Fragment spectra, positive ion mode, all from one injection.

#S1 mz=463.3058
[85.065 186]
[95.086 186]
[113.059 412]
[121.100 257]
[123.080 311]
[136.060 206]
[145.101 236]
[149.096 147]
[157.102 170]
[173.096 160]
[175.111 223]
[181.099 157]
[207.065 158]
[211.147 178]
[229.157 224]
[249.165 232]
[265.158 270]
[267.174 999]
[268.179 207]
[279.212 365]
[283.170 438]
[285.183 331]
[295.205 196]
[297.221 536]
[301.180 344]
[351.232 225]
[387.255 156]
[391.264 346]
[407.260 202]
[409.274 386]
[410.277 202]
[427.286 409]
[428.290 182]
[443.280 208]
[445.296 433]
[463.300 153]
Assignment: Tentative composition C27H43O6+. Likely class: Steroids and steroid derivatives. (p = 0.83). It comes off at 227 s.
Annotated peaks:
- m/z 85.065 C5H9O+
- m/z 95.086 C7H11+
- m/z 113.059 C6H9O2+
- m/z 121.100 C9H13+
- m/z 145.101 C11H13+
- m/z 149.096 C10H13O+
- m/z 173.096 C12H13O+
- m/z 175.111 C12H15O+
- m/z 207.065 C11H11O4+
- m/z 211.147 C16H19+
- m/z 229.157 C16H21O+
- m/z 285.183 C19H25O2+
- m/z 297.221 C21H29O+
- m/z 301.180 C19H25O3+
- m/z 351.232 C24H31O2+
- m/z 391.264 C27H35O2+ loss of H8O4
- m/z 409.274 C27H37O3+ loss of 3 H2O
- m/z 410.277 C27H38O3+•
- m/z 445.296 C27H41O5+ loss of H2O
- m/z 463.300 C27H43O6+ precursor
Ranked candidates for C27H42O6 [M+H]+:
- Podecdysone B, CC(C)(O)CCC(O)C(C)(O)C1CC=C2C3=C(CCC21C)C1(C)CC(O)C(O)CC1C(=O)C3: 12%
- CC(C)(O)CCC(O)C(C)(O)C1CCC2(C)C1=CCC1C2=CC(=O)C2CC(O)C(O)CC21C: 3%
- something else: 85%

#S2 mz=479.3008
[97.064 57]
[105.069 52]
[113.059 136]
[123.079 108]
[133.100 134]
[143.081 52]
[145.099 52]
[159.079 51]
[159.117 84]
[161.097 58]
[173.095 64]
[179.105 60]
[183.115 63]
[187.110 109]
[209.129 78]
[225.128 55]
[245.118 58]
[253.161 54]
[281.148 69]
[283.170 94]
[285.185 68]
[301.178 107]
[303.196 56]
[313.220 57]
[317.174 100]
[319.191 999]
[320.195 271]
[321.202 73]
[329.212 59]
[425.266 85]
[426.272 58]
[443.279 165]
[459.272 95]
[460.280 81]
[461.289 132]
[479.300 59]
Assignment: Tentative composition C27H43O7+. Likely class: Steroids and steroid derivatives. (p = 0.76). It comes off at 234 s.
Annotated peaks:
- m/z 97.064 C6H9O+
- m/z 105.069 C8H9+
- m/z 113.059 C6H9O2+
- m/z 133.100 C10H13+
- m/z 159.079 C11H11O+
- m/z 159.117 C12H15+
- m/z 173.095 C12H13O+
- m/z 179.105 C11H15O2+
- m/z 187.110 C13H15O+
- m/z 225.128 C16H17O+
- m/z 245.118 C15H17O3+
- m/z 285.185 C19H25O2+
- m/z 301.178 C19H25O3+
- m/z 303.196 C19H27O3+
- m/z 317.174 C19H25O4+
- m/z 319.191 C19H27O4+
- m/z 329.212 C21H29O3+
- m/z 425.266 C27H37O4+ loss of 3 H2O
- m/z 443.279 C27H39O5+ loss of 2 H2O
- m/z 461.289 C27H41O6+ loss of H2O
- m/z 479.300 C27H43O7+ precursor
Ranked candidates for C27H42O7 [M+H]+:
- CC(C)(O)CCC(=O)C(C)(O)C1CCC2(O)C3=CC(=O)C4CC(O)C(O)CC4(C)C3CCC12C: 14%
- something else: 86%

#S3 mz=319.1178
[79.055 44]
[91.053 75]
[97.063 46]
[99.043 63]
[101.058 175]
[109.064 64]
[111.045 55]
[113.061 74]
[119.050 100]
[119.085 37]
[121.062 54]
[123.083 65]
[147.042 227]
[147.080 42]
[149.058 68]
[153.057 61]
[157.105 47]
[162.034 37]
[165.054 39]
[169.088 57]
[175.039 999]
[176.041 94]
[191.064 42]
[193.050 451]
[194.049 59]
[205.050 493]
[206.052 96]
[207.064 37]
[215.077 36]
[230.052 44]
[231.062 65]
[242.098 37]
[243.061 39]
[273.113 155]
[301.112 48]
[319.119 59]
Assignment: C17H19O6+; most likely C17H18O6 as [M+H]+. No structure assigned. (p = 0.75). It comes off at 221 s.
Annotated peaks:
- m/z 79.055 C6H7+
- m/z 91.053 C7H7+
- m/z 99.043 C5H7O2+
- m/z 101.058 C5H9O2+
- m/z 109.064 C7H9O+
- m/z 147.080 C10H11O+
- m/z 175.039 C10H7O3+
- m/z 193.050 C10H9O4+
- m/z 205.050 C11H9O4+
- m/z 273.113 C16H17O4+ loss of CH2O2
- m/z 319.119 C17H19O6+ precursor
Ranked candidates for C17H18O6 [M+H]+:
- CC(=CCc1c(O)c2c(c(C)c1C=O)COC2=O)CCC(=O)O: 10%
- something else: 90%

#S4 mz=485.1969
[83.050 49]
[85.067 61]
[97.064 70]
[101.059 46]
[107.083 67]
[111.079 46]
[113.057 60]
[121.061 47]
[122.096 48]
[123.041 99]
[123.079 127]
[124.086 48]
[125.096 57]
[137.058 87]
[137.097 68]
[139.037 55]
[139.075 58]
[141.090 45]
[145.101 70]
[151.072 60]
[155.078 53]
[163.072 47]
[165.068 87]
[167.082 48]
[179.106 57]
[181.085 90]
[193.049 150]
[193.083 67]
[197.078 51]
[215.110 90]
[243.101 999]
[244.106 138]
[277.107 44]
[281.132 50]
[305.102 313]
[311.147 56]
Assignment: Tentative composition C30H29O6+. Another ion of the same compound would help confirm this. (p = 0.74). It comes off at 300 s.
Annotated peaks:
- m/z 83.050 C5H7O+
- m/z 97.064 C6H9O+
- m/z 101.059 C5H9O2+
- m/z 111.079 C7H11O+
- m/z 125.096 C8H13O+
- m/z 139.075 C8H11O2+
- m/z 141.090 C8H13O2+
- m/z 145.101 C11H13+
- m/z 179.106 C11H15O2+
- m/z 181.085 C10H13O3+
- m/z 193.049 C10H9O4+
- m/z 243.101 C15H15O3+
- m/z 277.107 C15H17O5+
- m/z 281.132 C22H17+
- m/z 305.102 C16H17O6+

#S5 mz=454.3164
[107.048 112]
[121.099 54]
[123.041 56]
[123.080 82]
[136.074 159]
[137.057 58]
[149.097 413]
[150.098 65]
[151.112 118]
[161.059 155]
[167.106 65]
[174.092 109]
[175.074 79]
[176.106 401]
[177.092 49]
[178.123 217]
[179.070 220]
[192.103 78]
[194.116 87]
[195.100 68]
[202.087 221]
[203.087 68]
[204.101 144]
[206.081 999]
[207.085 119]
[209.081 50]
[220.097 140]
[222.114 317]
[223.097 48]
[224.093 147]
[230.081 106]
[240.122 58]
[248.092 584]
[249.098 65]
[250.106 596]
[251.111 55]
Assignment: Tentative composition C25H44NO6+. Another ion of the same compound would help confirm this. (p = 0.52). It comes off at 353 s.
Annotated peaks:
- m/z 107.048 C7H7O+
- m/z 136.074 C8H10NO+
- m/z 149.097 C10H13O+
- m/z 151.112 C10H15O+
- m/z 161.059 C10H9O2+
- m/z 167.106 C10H15O2+
- m/z 174.092 C11H12NO+
- m/z 175.074 C11H11O2+
- m/z 176.106 C11H14NO+
- m/z 178.123 C11H16NO+
- m/z 179.070 C10H11O3+
- m/z 194.116 C11H16NO2+
- m/z 195.100 C11H15O3+
- m/z 202.087 C12H12NO2+
- m/z 204.101 C12H14NO2+
- m/z 206.081 C11H12NO3+
- m/z 209.081 C11H13O4+
- m/z 220.097 C12H14NO3+
- m/z 223.097 C12H15O4+
- m/z 230.081 C13H12NO3+
- m/z 240.122 C12H18NO4+
- m/z 248.092 C13H14NO4+

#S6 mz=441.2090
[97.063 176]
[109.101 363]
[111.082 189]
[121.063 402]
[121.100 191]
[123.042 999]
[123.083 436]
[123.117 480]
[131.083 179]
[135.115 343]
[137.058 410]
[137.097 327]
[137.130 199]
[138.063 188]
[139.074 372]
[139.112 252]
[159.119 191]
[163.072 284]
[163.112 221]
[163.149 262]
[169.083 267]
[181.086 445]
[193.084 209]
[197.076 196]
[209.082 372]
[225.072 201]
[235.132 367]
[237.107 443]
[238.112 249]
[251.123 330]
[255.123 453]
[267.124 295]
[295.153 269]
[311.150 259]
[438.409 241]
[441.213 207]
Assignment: Tentative composition C22H33O9+. A better scan would help confirm this. It comes off at 357 s.

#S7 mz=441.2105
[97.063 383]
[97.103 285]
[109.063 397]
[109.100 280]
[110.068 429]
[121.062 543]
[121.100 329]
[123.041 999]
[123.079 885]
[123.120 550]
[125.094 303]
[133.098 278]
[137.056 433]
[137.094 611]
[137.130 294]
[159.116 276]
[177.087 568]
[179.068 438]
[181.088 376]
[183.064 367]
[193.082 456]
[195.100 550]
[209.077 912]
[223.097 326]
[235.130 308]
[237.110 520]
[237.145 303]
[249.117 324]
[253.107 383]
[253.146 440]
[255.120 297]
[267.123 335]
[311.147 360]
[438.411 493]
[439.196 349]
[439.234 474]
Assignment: Tentative composition C22H33O9+. A better scan would help confirm this. It comes off at 359 s.

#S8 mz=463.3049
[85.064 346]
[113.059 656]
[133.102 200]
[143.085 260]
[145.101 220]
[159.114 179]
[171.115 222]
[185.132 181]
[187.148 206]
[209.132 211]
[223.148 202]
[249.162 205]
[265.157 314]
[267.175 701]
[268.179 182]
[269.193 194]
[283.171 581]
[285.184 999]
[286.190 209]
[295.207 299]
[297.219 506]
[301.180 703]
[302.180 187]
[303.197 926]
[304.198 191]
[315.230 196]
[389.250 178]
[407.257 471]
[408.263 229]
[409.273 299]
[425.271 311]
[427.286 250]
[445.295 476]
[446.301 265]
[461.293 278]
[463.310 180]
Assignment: C27H43O6+; most likely C27H42O6 as [M+H]+. No structure assigned. Likely class: Steroids and steroid derivatives. (p = 0.72). It comes off at 223 s.
Annotated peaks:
- m/z 85.064 C5H9O+
- m/z 113.059 C6H9O2+
- m/z 133.102 C10H13+
- m/z 143.085 C11H11+
- m/z 145.101 C11H13+
- m/z 171.115 C13H15+
- m/z 185.132 C14H17+
- m/z 187.148 C14H19+
- m/z 209.132 C16H17+
- m/z 223.148 C17H19+
- m/z 249.162 C19H21+
- m/z 285.184 C19H25O2+
- m/z 297.219 C21H29O+
- m/z 301.180 C19H25O3+
- m/z 315.230 C21H31O2+
- m/z 409.273 C27H37O3+ loss of 3 H2O
- m/z 427.286 C27H39O4+ loss of 2 H2O
- m/z 445.295 C27H41O5+ loss of H2O
- m/z 446.301 C27H42O5+•

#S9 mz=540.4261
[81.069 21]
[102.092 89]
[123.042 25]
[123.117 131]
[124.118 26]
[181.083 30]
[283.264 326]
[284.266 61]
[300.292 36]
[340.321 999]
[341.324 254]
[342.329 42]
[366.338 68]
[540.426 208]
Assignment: C31H58NO6+; most likely C31H57NO6 as [M+H]+. No structure assigned. (p = 0.81). It comes off at 319 s.
Annotated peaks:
- m/z 102.092 C5H12NO+
- m/z 123.117 C9H15+
- m/z 283.264 C18H35O2+
- m/z 340.321 C21H42NO2+
- m/z 366.338 C23H44NO2+
- m/z 540.426 C31H58NO6+ precursor
Ranked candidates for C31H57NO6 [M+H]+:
- CCCCCCCCCCCCCCCC(=O)OCCN1C(C)(C)CC(OC(=O)CCC(=O)O)CC1(C)C (in silico): 23%
- something else: 77%

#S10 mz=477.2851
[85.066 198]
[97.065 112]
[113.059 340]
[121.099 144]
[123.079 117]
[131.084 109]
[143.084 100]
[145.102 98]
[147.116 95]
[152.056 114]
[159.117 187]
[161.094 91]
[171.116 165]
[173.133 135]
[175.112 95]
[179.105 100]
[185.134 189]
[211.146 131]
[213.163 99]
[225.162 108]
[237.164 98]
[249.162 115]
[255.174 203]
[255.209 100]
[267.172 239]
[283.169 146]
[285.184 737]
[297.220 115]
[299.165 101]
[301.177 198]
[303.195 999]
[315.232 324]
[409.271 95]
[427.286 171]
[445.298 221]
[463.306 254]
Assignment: Tentative composition C27H41O7+. (p = 0.59). It comes off at 237 s.
Annotated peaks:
- m/z 97.065 C6H9O+
- m/z 113.059 C6H9O2+
- m/z 131.084 C10H11+
- m/z 143.084 C11H11+
- m/z 145.102 C11H13+
- m/z 147.116 C11H15+
- m/z 159.117 C12H15+
- m/z 171.116 C13H15+
- m/z 173.133 C13H17+
- m/z 175.112 C12H15O+
- m/z 179.105 C11H15O2+
- m/z 213.163 C16H21+
- m/z 225.162 C17H21+
- m/z 237.164 C18H21+
- m/z 249.162 C19H21+
- m/z 255.174 C18H23O+
- m/z 255.209 C19H27+
- m/z 267.172 C19H23O+
- m/z 283.169 C19H23O2+
- m/z 285.184 C19H25O2+
- m/z 297.220 C21H29O+
- m/z 299.165 C19H23O3+
- m/z 301.177 C19H25O3+
- m/z 303.195 C19H27O3+
- m/z 315.232 C21H31O2+
Ranked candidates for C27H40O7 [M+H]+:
- CC(=O)OC1CCC2(C)C(C1)CC(OC(C)=O)C1C2CC(OC(C)=O)C2(C)C(C(C)=O)CCC12: 7%
- CC(=O)OCCC(C)(C)C(=O)OC1CC(C)C=C2C=CC(C)C(CCC3CC(O)CC(=O)O3)C21: 6%
- something else: 87%

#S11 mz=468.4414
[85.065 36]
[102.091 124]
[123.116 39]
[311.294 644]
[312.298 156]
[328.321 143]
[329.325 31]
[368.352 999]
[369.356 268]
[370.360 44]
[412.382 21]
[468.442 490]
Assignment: [M+H]+ of C29H57NO3; a weak lead is CCCCCCCCCCCCCCCCCC(=O)OCCN1C(C)(C)CC(O)CC1(C)C or something close to it. Likely class: Fatty Acyls. (p = 0.63). It comes off at 332 s.
Annotated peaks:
- m/z 102.091 C5H12NO+
- m/z 311.294 C20H39O2+
- m/z 328.321 C20H42NO2+
- m/z 368.352 C23H46NO2+
- m/z 468.442 C29H58NO3+ precursor
Ranked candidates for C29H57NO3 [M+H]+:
- CCCCCCCCCCCCCCCCCC(=O)OCCN1C(C)(C)CC(O)CC1(C)C: 63%
- something else: 37%

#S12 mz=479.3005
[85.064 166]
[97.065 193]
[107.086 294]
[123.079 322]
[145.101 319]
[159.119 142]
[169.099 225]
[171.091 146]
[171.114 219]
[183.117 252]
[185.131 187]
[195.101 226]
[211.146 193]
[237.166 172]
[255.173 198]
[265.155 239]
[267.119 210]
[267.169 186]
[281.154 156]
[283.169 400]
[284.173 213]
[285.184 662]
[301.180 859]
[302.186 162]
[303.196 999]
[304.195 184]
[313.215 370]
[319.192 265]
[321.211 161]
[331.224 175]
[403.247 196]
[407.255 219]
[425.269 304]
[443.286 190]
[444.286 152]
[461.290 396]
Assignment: Tentative composition C27H43O7+. Likely class: Steroids and steroid derivatives. (p = 0.82). It comes off at 230 s.
Annotated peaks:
- m/z 85.064 C5H9O+
- m/z 97.065 C6H9O+
- m/z 107.086 C8H11+
- m/z 145.101 C11H13+
- m/z 183.117 C14H15+
- m/z 185.131 C14H17+
- m/z 195.101 C11H15O3+
- m/z 211.146 C16H19+
- m/z 255.173 C18H23O+
- m/z 285.184 C19H25O2+
- m/z 301.180 C19H25O3+
- m/z 302.186 C19H26O3+•
- m/z 303.196 C19H27O3+
- m/z 313.215 C21H29O2+
- m/z 331.224 C21H31O3+
- m/z 403.247 C24H35O5+ loss of C3H8O2
- m/z 407.255 C27H35O3+ loss of H8O4
- m/z 425.269 C27H37O4+ loss of 3 H2O
- m/z 444.286 C27H40O5+•
- m/z 461.290 C27H41O6+ loss of H2O

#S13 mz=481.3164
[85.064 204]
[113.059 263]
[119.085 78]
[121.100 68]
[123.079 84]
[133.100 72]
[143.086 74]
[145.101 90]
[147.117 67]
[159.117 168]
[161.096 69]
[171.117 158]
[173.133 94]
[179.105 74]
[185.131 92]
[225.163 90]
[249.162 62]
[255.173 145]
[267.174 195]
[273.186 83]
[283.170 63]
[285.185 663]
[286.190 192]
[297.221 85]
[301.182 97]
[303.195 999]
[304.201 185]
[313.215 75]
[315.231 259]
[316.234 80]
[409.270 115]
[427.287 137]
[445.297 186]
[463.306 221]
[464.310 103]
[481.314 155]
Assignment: C27H45O7+; most likely C27H44O7 as [M+H]+. No structure assigned. Likely class: Steroids and steroid derivatives. (p = 0.88). It comes off at 238 s.
Annotated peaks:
- m/z 85.064 C5H9O+
- m/z 113.059 C6H9O2+
- m/z 119.085 C9H11+
- m/z 121.100 C9H13+
- m/z 133.100 C10H13+
- m/z 143.086 C11H11+
- m/z 145.101 C11H13+
- m/z 147.117 C11H15+
- m/z 159.117 C12H15+
- m/z 161.096 C11H13O+
- m/z 171.117 C13H15+
- m/z 173.133 C13H17+
- m/z 185.131 C14H17+
- m/z 225.163 C17H21+
- m/z 249.162 C19H21+
- m/z 255.173 C18H23O+
- m/z 273.186 C18H25O2+
- m/z 303.195 C19H27O3+
- m/z 315.231 C21H31O2+
- m/z 409.270 C27H37O3+ loss of H8O4
- m/z 463.306 C27H43O6+ loss of H2O
- m/z 481.314 C27H45O7+ precursor

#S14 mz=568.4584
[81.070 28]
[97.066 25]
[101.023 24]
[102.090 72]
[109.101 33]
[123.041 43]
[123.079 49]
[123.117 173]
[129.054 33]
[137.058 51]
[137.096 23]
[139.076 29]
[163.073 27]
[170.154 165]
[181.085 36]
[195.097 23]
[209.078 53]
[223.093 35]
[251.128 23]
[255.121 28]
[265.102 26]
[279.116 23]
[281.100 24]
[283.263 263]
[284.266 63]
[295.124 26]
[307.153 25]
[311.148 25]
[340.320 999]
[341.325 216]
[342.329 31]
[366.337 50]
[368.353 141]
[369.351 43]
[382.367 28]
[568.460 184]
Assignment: C33H62NO6+; most likely C33H61NO6 as [M+H]+. No structure assigned. A better scan would help confirm this. (p = 0.73). It comes off at 342 s.
Annotated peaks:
- m/z 102.090 C5H12NO+
- m/z 123.117 C9H15+
- m/z 170.154 C10H20NO+
- m/z 283.263 C18H35O2+
- m/z 340.320 C21H42NO2+
- m/z 366.337 C23H44NO2+
- m/z 368.353 C23H46NO2+
- m/z 568.460 C33H62NO6+ precursor
Ranked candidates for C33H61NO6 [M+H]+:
- CCCCCCCCCCCCCCCCCC(=O)OCCN1C(C)(C)CC(OC(=O)CCC(=O)O)CC1(C)C (in silico): 16%
- something else: 84%

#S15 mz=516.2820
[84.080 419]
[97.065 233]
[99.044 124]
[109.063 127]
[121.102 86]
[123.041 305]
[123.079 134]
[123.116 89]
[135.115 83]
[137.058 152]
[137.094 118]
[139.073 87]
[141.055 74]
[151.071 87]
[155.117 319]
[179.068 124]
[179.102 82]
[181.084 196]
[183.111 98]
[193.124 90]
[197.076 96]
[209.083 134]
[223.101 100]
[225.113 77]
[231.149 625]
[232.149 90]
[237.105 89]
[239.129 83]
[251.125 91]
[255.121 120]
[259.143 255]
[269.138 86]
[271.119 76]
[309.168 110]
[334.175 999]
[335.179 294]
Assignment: Low-mass fragments fit 123.116 C9H15+, 121.102 C9H13+, 99.044 C5H7O2+, 97.065 C6H9O+, 84.080 C5H10N+. Commonly read as 84.080 (lysine or pipecolate immonium), though other structures fit. It comes off at 320 s.

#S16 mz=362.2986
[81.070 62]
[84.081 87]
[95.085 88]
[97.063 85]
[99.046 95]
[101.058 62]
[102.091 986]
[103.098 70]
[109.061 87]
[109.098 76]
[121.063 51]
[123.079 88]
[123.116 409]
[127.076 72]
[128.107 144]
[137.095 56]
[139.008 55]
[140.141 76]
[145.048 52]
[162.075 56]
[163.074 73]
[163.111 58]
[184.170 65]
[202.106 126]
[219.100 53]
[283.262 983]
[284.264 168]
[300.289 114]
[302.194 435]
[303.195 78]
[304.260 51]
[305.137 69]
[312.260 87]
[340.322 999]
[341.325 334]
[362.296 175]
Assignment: Low-mass fragments fit 127.076 C7H11O2+, 103.098 C3H11N4+, 95.085 C7H11+, 84.081 C5H10N+, 81.070 C6H9+. It comes off at 294 s.

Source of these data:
Source: Sarocladium implicatum
Mass spectrometer: impact HD
Preparation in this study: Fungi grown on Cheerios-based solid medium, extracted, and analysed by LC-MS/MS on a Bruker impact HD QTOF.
Medium: Cheerios-based medium
Material: fungal culture extract
Dataset: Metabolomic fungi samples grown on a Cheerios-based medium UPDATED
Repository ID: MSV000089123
